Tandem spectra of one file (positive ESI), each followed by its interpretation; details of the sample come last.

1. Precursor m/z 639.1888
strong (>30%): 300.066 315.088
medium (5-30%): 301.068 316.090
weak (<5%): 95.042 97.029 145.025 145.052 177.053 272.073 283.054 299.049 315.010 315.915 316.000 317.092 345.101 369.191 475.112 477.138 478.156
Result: Ion C29H35O16+, likely [M+H]+ of C29H34O16; structure open. Likely class: Flavonoids. (p = 0.85). Retention time: 2.4 min.
Annotated peaks: m/z 315.088 C17H15O6+ | m/z 477.138 C23H25O11+

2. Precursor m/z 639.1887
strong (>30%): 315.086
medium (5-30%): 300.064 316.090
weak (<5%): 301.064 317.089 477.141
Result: Ion C29H35O16+, likely [M+H]+ of C29H34O16; structure open. Likely class: Flavonoids. (p = 0.86). Retention time: 2.5 min.
Annotated peaks: m/z 315.086 C17H15O6+

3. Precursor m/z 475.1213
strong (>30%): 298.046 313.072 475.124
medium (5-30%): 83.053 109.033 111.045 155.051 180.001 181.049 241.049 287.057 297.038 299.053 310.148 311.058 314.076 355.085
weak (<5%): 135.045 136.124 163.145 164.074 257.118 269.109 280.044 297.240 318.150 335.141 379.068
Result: Tentatively COc1c2c(cc3occ(-c4ccc(OC5OC(CO)C(O)C(O)C5O)cc4)c(=O)c13)OCO2 or a related isomer (C23H22O11, [M+H]+). (p = 0.55). Retention time: 2.7 min.
Candidates for C23H22O11 [M+H]+, with the chance of each: COc1c2c(cc3occ(-c4ccc(OC5OC(CO)C(O)C(O)C5O)cc4)c(=O)c13)OCO2 (0.55) | other (0.45)
Annotated peaks: m/z 111.045 C6H7O2+ | m/z 135.045 C8H7O2+ | m/z 155.051 C11H7O+ | m/z 181.049 C9H9O4+ | m/z 241.049 C14H9O4+ | m/z 287.057 C15H11O6+ | m/z 297.038 C16H9O6+ | m/z 299.053 C16H11O6+ | m/z 313.072 C17H13O6+ | m/z 355.085 C19H15O7+ | m/z 379.068 C17H15O10+ loss of C6H8O | m/z 475.124 precursor

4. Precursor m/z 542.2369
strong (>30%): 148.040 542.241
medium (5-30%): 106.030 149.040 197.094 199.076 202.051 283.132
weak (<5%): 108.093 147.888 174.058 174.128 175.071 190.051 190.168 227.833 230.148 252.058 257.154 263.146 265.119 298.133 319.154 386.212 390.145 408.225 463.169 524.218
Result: Ion C29H36NO9+, likely [M+H]+ of C29H35NO9; structure open. Likely class: Steroids and steroid derivatives. (p = 0.79). Retention time: 2.8 min.
Candidates for C29H35NO9 [M+H]+, with the chance of each: 7-deacetylpyripyropene A, CC(=O)OCC1(C)C(OC(C)=O)CCC2(C)C1CC(O)C1(C)Oc3cc(-c4cccnc4)oc(=O)c3C(O)C21 (0.30) | 1-deacetylpyripyropene A, CC(=O)OCC1(C)C(O)CCC2(C)C1CC(OC(C)=O)C1(C)Oc3cc(-c4cccnc4)oc(=O)c3C(O)C21 (0.15) | 11-deacetyl pyripyropene A, CC(=O)OC1CCC2(C)C(CC(OC(C)=O)C3(C)Oc4cc(-c5cccnc5)oc(=O)c4C(O)C23)C1(C)CO (0.12) | other (0.43)
Annotated peaks: m/z 106.030 C6H4NO+ | m/z 148.040 C8H6NO2+ | m/z 174.128 C12H16N+ | m/z 190.051 C10H8NO3+ | m/z 197.094 C14H13O+ | m/z 199.076 C13H11O2+ | m/z 202.051 C11H8NO3+ | m/z 257.154 C17H21O2+ | m/z 283.132 C18H19O3+ | m/z 319.154 C18H23O5+ | m/z 386.212 C26H28NO2+ | m/z 542.241 precursor

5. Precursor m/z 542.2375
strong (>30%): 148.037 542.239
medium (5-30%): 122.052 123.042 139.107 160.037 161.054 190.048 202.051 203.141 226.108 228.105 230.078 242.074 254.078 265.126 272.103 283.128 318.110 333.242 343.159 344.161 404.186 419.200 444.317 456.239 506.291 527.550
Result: Tentative composition C29H36NO9+. (p = 0.58). Retention time: 3.0 min.
Candidates for C29H35NO9 [M+H]+, with the chance of each: 7-deacetylpyripyropene A, CC(=O)OCC1(C)C(OC(C)=O)CCC2(C)C1CC(O)C1(C)Oc3cc(-c4cccnc4)oc(=O)c3C(O)C21 (0.30) | 1-deacetylpyripyropene A, CC(=O)OCC1(C)C(O)CCC2(C)C1CC(OC(C)=O)C1(C)Oc3cc(-c4cccnc4)oc(=O)c3C(O)C21 (0.04) | other (0.66)
Annotated peaks: m/z 202.051 C11H8NO3+ | m/z 203.141 C14H19O+ | m/z 226.108 C11H16NO4+ | m/z 404.186 C25H26NO4+ | m/z 456.239 C26H34NO6+ loss of C3H2O3 | m/z 542.239 precursor

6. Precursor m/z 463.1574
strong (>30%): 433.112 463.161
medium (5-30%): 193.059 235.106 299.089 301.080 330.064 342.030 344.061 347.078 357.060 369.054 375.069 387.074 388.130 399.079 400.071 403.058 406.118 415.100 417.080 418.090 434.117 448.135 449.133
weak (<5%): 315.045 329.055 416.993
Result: Ion C23H27O10+, likely [M+H]+ of C23H26O10; structure open. Likely class: Flavonoids. This scan alone may not settle the call. (p = 0.88). Retention time: 3.4 min.
Candidates for C23H26O10 [M+H]+, with the chance of each: Exoticin, COc1cc(-c2oc3c(OC)c(OC)c(OC)c(OC)c3c(=O)c2OC)cc(OC)c1OC (0.11) | Purpurascenin, COc1cc(OC)c(-c2oc3c(OC)c(OC)c(OC)c(OC)c3c(=O)c2OC)cc1OC (0.04) | other (0.85)
Annotated peaks: m/z 299.089 C17H15O5+ | m/z 329.055 C13H13O10+ | m/z 347.078 C17H15O8+ | m/z 375.069 C18H15O9+ loss of C5H12O | m/z 415.100 C21H19O9+ loss of C2H8O | m/z 433.112 C21H21O10+ loss of C2H6 | m/z 463.161 precursor

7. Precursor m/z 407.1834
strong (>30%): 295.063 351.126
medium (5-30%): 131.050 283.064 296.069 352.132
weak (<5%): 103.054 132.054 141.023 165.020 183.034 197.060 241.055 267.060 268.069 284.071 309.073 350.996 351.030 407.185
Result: Ion C25H27O5+, likely [M+H]+ of C25H26O5; structure open. Likely class: Isoflavonoids. (p = 0.88). Retention time: 4.1 min.
Candidates for C25H26O5 [M+H]+, with the chance of each: isolupalbigenin, CC(C)=CCc1cc(-c2coc3c(CC=C(C)C)c(O)cc(O)c3c2=O)ccc1O (0.14) | lupalbigenin, CC(C)=CCc1cc(-c2coc3cc(O)c(CC=C(C)C)c(O)c3c2=O)ccc1O (0.14) | other (0.72)
Annotated peaks: m/z 131.050 C9H7O+ | m/z 295.063 C17H11O5+ | m/z 351.126 C21H19O5+ loss of C4H8 | m/z 407.185 precursor

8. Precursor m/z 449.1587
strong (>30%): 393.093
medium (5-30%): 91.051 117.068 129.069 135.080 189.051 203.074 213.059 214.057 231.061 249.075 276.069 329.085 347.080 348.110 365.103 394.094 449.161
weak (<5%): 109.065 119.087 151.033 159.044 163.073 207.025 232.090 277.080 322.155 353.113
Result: Tentative composition C26H25O7+. (p = 0.67). Retention time: 4.3 min.
Annotated peaks: m/z 129.069 C10H9+ | m/z 135.080 C9H11O+ | m/z 159.044 C10H7O2+ | m/z 249.075 C13H13O5+ | m/z 329.085 C21H13O4+ | m/z 365.103 C21H17O6+ loss of C5H8O | m/z 393.093 C22H17O7+ loss of C4H8 | m/z 449.161 precursor

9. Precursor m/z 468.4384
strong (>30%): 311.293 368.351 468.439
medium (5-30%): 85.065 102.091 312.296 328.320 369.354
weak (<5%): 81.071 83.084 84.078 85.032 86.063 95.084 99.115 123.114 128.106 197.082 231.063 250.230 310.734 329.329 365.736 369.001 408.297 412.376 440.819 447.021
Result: Tentatively CCCCCCCCCCCCCCCCCC(=O)OCCN1C(C)(C)CC(O)CC1(C)C or a related isomer (C29H57NO3, [M+H]+). Likely class: Fatty Acyls. (p = 0.60). Retention time: 4.4 min.
Candidates for C29H57NO3 [M+H]+, with the chance of each: CCCCCCCCCCCCCCCCCC(=O)OCCN1C(C)(C)CC(O)CC1(C)C (0.60) | other (0.40)
Annotated peaks: m/z 85.065 C5H9O+ | m/z 102.091 C5H12NO+ | m/z 311.293 C20H39O2+ | m/z 328.320 C20H42NO2+ | m/z 368.351 C23H46NO2+ | m/z 468.439 precursor

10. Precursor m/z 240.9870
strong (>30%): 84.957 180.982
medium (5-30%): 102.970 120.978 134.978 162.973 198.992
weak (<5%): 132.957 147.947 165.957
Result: Reads as inorganic or metal-containing ion. (p = 0.80). Retention time: 7.9 min.

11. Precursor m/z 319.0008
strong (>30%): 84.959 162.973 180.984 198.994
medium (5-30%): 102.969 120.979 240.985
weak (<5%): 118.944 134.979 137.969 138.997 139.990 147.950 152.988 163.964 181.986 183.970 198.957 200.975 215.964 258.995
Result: Reads as inorganic or metal-containing ion. (p = 0.80). Retention time: 7.9 min.

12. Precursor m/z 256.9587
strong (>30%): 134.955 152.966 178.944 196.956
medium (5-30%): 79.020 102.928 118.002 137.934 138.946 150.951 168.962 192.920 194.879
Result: Reads as inorganic or metal-containing ion. (p = 0.80). Retention time: 8.0 min.

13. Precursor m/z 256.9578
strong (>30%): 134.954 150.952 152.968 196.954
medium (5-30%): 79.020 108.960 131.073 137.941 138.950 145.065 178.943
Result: Reads as inorganic or metal-containing ion. (p = 0.80). Retention time: 8.0 min.

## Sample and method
Acquired on: Maxis II HD Bruker q-TOF
Run type: standard
Material: 2-hydroxy-1,3-dimethoxy-10-methylacridin-9-one
Study: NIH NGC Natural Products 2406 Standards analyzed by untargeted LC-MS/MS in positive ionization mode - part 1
